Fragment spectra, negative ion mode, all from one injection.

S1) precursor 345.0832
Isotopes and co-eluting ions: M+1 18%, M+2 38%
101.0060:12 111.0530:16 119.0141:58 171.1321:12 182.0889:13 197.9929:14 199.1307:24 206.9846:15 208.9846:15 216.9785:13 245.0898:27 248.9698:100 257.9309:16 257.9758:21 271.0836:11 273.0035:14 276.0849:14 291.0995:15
Mass differences fit C2H2O3 to 271.0836. Formula: undetermined. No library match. Eluted at 0.3 min. CE 25.

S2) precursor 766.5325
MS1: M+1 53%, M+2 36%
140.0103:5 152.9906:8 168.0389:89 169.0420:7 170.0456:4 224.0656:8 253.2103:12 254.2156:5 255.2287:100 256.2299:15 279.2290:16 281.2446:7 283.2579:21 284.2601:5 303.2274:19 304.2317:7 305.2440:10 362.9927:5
Ion formula C43H77NO8P-; adduct and structure open. Eluted at 2.1 min. CE 59.

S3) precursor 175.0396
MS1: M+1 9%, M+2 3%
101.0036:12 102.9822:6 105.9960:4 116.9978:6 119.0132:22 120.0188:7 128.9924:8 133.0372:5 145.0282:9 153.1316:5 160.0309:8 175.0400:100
Probably not a sample metabolite as such: calcium adduct ion, CaC5H10N3Na-. Eluted at 2.0 min. CE 12.

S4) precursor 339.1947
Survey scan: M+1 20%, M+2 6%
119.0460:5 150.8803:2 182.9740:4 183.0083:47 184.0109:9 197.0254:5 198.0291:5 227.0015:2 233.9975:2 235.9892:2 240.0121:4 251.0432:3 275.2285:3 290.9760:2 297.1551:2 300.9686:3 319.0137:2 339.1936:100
Tentative composition C22H27O3-. Eluted at 1.1 min. CE 25.

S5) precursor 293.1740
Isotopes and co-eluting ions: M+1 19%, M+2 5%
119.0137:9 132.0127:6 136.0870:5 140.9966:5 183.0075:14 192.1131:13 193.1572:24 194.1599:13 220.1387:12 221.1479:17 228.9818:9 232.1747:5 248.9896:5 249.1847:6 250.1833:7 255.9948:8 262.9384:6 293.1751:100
C17H25O4-; most likely C17H26O4 as [M-H]-. No structure assigned. Eluted at 1.5 min. CE 21.

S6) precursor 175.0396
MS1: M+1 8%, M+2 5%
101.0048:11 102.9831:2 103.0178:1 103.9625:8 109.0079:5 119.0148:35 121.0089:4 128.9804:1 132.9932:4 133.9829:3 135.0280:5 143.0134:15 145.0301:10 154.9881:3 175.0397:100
Probably not a sample metabolite as such: calcium adduct ion, CaC4H11N2O3-. Eluted at 1.1 min. CE 12.

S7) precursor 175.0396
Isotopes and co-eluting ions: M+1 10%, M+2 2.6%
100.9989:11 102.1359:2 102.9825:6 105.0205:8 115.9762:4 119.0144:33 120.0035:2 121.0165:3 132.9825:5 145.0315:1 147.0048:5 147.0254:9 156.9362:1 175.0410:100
Probably not a sample metabolite as such: calcium adduct ion, CaC4H11N2O3-. This scan alone may not settle the call. Eluted at 0.6 min. CE 12.

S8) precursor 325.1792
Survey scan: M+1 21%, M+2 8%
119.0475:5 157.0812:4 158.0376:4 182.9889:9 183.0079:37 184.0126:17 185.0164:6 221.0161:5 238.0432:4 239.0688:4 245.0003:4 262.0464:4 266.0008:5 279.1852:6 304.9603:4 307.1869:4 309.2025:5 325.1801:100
Tentative composition C21H25O3-. Eluted at 2.0 min. CE 24.

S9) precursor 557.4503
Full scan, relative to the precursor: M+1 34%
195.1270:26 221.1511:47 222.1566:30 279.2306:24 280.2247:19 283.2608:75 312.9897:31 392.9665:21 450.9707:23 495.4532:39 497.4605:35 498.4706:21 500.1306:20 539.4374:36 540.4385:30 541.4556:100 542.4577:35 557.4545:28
Tentative composition C36H61O4-. This scan alone may not settle the call. Much of the strong signal is not assigned to this ion. Eluted at 1.8 min. CE 42.

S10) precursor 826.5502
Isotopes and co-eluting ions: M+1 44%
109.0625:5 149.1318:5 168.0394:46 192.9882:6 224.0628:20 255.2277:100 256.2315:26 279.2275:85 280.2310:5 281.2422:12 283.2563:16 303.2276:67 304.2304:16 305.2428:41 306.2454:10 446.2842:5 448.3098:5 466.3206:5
Ion formula C45H81NO10P-; adduct and structure open. Eluted at 2.2 min. CE 64.

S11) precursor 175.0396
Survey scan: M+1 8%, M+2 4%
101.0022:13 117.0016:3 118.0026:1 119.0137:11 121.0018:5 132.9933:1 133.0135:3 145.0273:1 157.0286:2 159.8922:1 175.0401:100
Ion formula C10H7O3-; adduct and structure open. This scan alone may not settle the call. Eluted at 0.1 min. CE 12.

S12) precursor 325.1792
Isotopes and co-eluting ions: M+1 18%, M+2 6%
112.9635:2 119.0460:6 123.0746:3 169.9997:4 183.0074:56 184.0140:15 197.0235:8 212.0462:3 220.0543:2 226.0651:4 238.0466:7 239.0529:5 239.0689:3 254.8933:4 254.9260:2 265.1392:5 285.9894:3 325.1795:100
Probably not a sample metabolite as such: iron adduct ion, FeC12H33N2O4-. Eluted at 0.8 min. CE 24.

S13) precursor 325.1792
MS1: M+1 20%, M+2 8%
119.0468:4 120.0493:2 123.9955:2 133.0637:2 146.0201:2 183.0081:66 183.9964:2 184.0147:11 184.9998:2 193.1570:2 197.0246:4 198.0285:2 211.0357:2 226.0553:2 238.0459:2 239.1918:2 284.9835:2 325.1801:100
Probably not a sample metabolite as such: iron adduct ion, FeC12H33N2O4-. Eluted at 1.5 min. CE 24.

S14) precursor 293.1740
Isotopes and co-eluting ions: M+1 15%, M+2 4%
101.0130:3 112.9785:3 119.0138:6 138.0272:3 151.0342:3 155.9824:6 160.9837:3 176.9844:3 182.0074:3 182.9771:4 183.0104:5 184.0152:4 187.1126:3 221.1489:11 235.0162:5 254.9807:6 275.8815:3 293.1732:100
Tentative composition C17H25O4-. Eluted at 0.7 min. CE 21.

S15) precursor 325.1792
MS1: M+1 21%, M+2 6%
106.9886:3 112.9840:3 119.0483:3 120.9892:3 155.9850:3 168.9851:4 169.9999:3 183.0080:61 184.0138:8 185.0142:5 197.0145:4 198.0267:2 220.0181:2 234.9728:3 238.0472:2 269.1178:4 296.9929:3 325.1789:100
Tentative composition C21H25O3-. Eluted at 1.0 min. CE 24.
Annotated peaks: 119.0483 = C8H7O-; 325.1789 = C21H25O3- (precursor)

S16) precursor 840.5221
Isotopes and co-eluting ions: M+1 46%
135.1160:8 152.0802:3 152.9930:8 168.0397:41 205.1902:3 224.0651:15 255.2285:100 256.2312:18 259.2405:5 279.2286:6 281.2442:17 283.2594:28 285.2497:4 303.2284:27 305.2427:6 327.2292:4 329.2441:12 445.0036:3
By mass alone: 168.0397 C6H6N3O3-, 135.1160 C10H15-. Formula: undetermined. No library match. Eluted at 2.1 min. CE 65.

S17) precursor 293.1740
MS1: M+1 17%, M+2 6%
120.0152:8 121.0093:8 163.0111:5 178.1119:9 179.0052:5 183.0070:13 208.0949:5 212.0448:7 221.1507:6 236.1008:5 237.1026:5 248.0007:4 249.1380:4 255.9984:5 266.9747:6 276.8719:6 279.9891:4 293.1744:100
Tentative composition C17H25O4-. Eluted at 0.5 min. CE 21.

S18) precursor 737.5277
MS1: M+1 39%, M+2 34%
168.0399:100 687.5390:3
Tentative composition C39H77ClN2O6P-. The selected precursor is its M+2 isotope peak. Eluted at 1.7 min. CE 57.

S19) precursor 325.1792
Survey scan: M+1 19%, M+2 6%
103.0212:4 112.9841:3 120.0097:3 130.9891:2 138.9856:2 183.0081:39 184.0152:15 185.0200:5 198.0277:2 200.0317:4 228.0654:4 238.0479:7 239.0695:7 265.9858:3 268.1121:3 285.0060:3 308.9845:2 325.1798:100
Formula candidates: C21H25O3- 0.50. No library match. Eluted at 0.1 min. CE 24.

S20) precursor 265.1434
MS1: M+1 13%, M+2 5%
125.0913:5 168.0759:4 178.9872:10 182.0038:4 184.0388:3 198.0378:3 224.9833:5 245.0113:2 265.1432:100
Tentative composition C15H21O4-. This scan alone may not settle the call. Eluted at 1.7 min. CE 19.

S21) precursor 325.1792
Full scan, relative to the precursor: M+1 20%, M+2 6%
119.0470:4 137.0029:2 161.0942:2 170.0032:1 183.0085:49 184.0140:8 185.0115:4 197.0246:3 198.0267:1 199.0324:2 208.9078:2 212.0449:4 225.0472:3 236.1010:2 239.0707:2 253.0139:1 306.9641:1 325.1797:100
Tentative composition C21H25O3-. This scan alone may not settle the call. Eluted at 1.7 min. CE 24.

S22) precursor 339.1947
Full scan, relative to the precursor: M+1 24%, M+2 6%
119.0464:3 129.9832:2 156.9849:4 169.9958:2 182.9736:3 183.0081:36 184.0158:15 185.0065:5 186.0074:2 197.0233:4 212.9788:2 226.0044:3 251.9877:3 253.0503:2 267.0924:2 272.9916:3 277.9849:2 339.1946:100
Tentative composition C22H27O3-. Eluted at 0.3 min. CE 25.

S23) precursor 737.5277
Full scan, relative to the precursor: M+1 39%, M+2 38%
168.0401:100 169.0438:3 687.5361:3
Tentative composition C39H77ClN2O6P-. The selected precursor is its M+2 isotope peak. Eluted at 1.5 min. CE 57.

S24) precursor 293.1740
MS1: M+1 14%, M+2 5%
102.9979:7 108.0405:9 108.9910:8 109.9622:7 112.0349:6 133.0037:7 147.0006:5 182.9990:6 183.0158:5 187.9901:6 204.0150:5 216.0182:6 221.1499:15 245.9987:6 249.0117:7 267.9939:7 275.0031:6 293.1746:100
Tentative composition C17H25O4-. Eluted at 0.3 min. CE 21.

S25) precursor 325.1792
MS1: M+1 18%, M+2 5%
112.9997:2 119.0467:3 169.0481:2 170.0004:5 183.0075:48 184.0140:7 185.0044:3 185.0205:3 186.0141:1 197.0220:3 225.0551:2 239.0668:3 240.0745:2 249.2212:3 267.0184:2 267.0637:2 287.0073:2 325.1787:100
Probably not a sample metabolite as such: iron adduct ion, FeC12H33N2O4-. Eluted at 1.8 min. CE 24.

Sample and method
Organism: Homo sapiens
Instrument: Agilent 6550 QTOF
Study design: Case-control metabolomics of follicular fluid from women undergoing IVF, comparing women with unexplained infertility to controls whose male partners had abnormal semen parameters. Samples were analysed by HILIC and reversed-phase LC-MS/MS in positive and negative modes.
Method: HILIC negative mode
Clinical group: unexplained infertility
Material: follicular fluid
Run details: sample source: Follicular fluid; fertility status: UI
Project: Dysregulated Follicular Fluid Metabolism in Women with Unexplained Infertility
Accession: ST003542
